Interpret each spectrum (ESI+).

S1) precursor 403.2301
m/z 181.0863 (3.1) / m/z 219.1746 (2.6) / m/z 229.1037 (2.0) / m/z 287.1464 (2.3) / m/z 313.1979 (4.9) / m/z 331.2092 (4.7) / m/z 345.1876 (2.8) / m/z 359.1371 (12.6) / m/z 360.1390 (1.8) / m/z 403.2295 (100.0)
No formula scored well. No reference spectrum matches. RT 12.0 min.

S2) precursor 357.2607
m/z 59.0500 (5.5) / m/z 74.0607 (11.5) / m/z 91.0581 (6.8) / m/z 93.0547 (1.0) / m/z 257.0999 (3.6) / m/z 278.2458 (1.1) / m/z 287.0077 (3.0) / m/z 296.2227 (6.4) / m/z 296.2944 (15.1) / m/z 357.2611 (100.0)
Fragments with one fitting formula: 93.0547 C3H9O3+, 74.0607 C3H8NO+. No formula scored well. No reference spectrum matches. RT 11.7 min.

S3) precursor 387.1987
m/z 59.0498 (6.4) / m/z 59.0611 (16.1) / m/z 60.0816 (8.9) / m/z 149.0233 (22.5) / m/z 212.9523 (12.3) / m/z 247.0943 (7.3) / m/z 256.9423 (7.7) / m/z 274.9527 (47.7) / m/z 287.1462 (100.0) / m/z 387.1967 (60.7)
Fragments with one fitting formula: 149.0233 C8H5O3+, 59.0498 C3H7O+. No formula scored well. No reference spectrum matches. RT 11.9 min.

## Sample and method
Sample origin: Bathymodiolus gladius
Mass spectrometer: Q Exactive
Preparation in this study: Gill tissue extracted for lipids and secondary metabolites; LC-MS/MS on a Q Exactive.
Sample metadata: material: gill tissue
Dataset: Bathymodiolus comp
